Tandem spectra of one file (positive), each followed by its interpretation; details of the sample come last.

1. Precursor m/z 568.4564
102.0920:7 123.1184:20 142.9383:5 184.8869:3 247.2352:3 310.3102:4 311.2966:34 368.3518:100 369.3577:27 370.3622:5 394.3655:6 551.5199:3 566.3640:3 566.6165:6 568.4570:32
Ion formula probably C33H62NO6+. A better scan would help confirm this. Elutes at 7.0 min.

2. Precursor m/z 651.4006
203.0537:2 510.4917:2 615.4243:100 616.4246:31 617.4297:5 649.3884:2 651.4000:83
Ion C35H61ClNaO7+, likely [M+Na]+ of C35H61ClO7; structure open. Elutes at 7.3 min.
Structure candidates for C35H61ClO7 [M+Na]+, most likely first: CCC(CCC(C)C1CCC2C3CC(Cl)C4(O)CC(OC5OC(CO)C(O)C(O)C5O)CCC4(C)C3CCC12C)C(C)C 0.46; something else 0.54
Annotated peaks: m/z 615.4243 C35H60NaO7+ loss of HCl; m/z 651.4000 precursor

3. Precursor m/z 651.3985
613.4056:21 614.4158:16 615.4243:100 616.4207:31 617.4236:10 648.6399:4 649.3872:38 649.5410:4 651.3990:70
Ion C35H61ClNaO7+, likely [M+Na]+ of C35H61ClO7; structure open. Elutes at 7.3 min.

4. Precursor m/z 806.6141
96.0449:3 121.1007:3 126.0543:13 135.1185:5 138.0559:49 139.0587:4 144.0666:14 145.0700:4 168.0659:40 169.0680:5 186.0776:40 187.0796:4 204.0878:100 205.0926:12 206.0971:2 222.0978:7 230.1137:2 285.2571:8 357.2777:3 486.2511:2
Fragments with one fitting formula: 144.0666 C6H10NO3+, 138.0559 C7H8NO2+. Elutes at 7.5 min.

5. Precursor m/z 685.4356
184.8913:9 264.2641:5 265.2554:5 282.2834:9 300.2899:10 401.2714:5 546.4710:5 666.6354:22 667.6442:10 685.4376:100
Ion formula probably C42H63NaO4P+. Another ion of the same compound would help confirm this. Elutes at 7.5 min.

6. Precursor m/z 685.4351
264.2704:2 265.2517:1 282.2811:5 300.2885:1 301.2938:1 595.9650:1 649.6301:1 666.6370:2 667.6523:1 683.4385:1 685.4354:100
The ion is C42H63NaO4P+. Another ion of the same compound would help confirm this. Elutes at 7.7 min.

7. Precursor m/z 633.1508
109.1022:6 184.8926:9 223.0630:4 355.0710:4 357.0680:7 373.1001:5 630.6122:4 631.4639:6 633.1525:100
Reads as siloxane background ion. A better scan would help confirm this. Elutes at 7.7 min.

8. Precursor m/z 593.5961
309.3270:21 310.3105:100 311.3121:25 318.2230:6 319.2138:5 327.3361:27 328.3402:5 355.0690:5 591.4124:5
Tentatively CCCCCCCCCCCCCCCCCC(=O)NCCNC(=O)CCCCCCCCCCCCCCCCC or a related isomer (C38H76N2O2, [M+H]+). A better scan would help confirm this. Elutes at 7.8 min.
Structure candidates for C38H76N2O2 [M+H]+, most likely first: CCCCCCCCCCCCCCCCCC(=O)NCCNC(=O)CCCCCCCCCCCCCCCCC 0.57; N-(2-aminoethyl)-N-octadecanoyloctadecanamide, CCCCCCCCCCCCCCCCCC(=O)N(CCN)C(=O)CCCCCCCCCCCCCCCCC 0.03; something else 0.40
Annotated peaks: m/z 309.3270 C20H41N2+; m/z 310.3105 C20H40NO+

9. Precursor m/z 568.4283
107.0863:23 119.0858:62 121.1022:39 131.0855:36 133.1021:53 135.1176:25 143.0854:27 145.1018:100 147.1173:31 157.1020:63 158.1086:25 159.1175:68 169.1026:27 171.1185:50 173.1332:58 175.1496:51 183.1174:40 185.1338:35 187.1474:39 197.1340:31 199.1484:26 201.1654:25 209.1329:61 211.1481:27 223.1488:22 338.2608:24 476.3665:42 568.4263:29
Fragments with one fitting formula: 173.1332 C13H17+, 171.1185 C13H15+, 169.1026 C13H13+, 159.1175 C12H15+, 157.1020 C12H13+, 147.1173 C11H15+, 145.1018 C11H13+, 143.0854 C11H11+, 135.1176 C10H15+, 133.1021 C10H13+, 131.0855 C10H11+, 121.1022 C9H13+, 119.0858 C9H11+, 107.0863 C8H11+. Formula candidates: C38H54N3O+, score 0.09. Elutes at 7.9 min.

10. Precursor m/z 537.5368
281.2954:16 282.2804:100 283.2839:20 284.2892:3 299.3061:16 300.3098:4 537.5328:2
Tentatively N-[2-(hexadecanoylamino)ethyl]hexadecanamide, CCCCCCCCCCCCCCCC(=O)NCCNC(=O)CCCCCCCCCCCCCCC or a related isomer (C34H68N2O2, [M+H]+). Class: Fatty Acyls. Elutes at 7.9 min.
Structure candidates for C34H68N2O2 [M+H]+, most likely first: N-[2-(hexadecanoylamino)ethyl]hexadecanamide, CCCCCCCCCCCCCCCC(=O)NCCNC(=O)CCCCCCCCCCCCCCC 0.68; something else 0.32
Annotated peaks: m/z 281.2954 C18H37N2+; m/z 282.2804 C18H36NO+; m/z 299.3061 C18H39N2O+; m/z 537.5328 precursor

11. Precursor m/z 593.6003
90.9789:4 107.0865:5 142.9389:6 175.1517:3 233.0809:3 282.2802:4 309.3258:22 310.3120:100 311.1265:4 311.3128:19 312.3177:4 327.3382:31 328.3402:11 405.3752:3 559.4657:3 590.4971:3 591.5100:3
Tentatively CCCCCCCCCCCCCCCCCC(=O)NCCNC(=O)CCCCCCCCCCCCCCCCC or a related isomer (C38H76N2O2, [M+H]+). A better scan would help confirm this. Elutes at 8.0 min.
Structure candidates for C38H76N2O2 [M+H]+, most likely first: CCCCCCCCCCCCCCCCCC(=O)NCCNC(=O)CCCCCCCCCCCCCCCCC 0.69; N-(2-aminoethyl)-N-octadecanoyloctadecanamide, CCCCCCCCCCCCCCCCCC(=O)N(CCN)C(=O)CCCCCCCCCCCCCCCCC 0.04; something else 0.27
Annotated peaks: m/z 107.0865 C8H11+; m/z 282.2802 C18H36NO+; m/z 310.3120 C20H40NO+; m/z 327.3382 C20H43N2O+

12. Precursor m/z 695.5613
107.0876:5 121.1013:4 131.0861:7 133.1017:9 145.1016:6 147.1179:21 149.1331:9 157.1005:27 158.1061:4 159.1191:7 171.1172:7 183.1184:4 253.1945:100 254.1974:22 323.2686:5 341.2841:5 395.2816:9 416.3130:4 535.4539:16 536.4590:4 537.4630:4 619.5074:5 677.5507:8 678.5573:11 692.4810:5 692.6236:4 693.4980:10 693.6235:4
Fragments with one fitting formula: 171.1172 C13H15+, 149.1331 C11H17+, 147.1179 C11H15+, 145.1016 C11H13+, 133.1017 C10H13+, 131.0861 C10H11+. Elutes at 8.2 min.

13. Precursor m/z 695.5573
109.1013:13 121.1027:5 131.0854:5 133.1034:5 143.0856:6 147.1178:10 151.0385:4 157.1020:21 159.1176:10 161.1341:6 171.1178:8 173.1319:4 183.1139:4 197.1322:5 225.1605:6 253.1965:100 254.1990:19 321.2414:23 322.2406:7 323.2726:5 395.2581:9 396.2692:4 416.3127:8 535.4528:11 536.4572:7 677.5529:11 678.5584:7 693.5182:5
Fragments with one fitting formula: 171.1178 C13H15+, 161.1341 C12H17+, 159.1176 C12H15+, 157.1020 C12H13+, 147.1178 C11H15+, 143.0856 C11H11+, 121.1027 C9H13+, 109.1013 C8H13+. Formula candidates: C40H75N2O7+, score 0.32. Elutes at 8.2 min.

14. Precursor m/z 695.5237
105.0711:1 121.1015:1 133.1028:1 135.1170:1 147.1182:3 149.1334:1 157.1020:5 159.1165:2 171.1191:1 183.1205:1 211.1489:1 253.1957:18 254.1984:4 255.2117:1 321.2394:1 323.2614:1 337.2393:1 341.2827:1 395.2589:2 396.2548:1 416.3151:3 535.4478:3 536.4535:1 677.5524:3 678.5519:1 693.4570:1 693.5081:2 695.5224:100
Ion formula probably C42H72NaO6+. A better scan would help confirm this. Elutes at 8.3 min.
Annotated peaks: m/z 105.0711 C8H9+; m/z 121.1015 C9H13+; m/z 133.1028 C10H13+; m/z 135.1170 C10H15+; m/z 147.1182 C11H15+; m/z 149.1334 C11H17+; m/z 157.1020 C12H13+; m/z 253.1957 C19H25+; m/z 255.2117 C19H27+; m/z 323.2614 C20H35O3+; m/z 337.2393 C20H33O4+; m/z 341.2827 C22H38NaO+; m/z 395.2589 C24H36NaO3+; m/z 695.5224 precursor

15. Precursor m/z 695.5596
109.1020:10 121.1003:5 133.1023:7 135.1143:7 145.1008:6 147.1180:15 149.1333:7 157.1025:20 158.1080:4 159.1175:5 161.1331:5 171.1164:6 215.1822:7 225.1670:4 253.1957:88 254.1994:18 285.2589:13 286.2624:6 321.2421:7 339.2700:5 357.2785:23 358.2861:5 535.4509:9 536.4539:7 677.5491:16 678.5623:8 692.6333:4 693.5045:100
Precursor loses H2O to 677.5491. Fragments with one fitting formula: 161.1331 C12H17+, 157.1025 C12H13+, 149.1333 C11H17+, 147.1180 C11H15+, 133.1023 C10H13+, 109.1020 C8H13+. Elutes at 8.3 min.
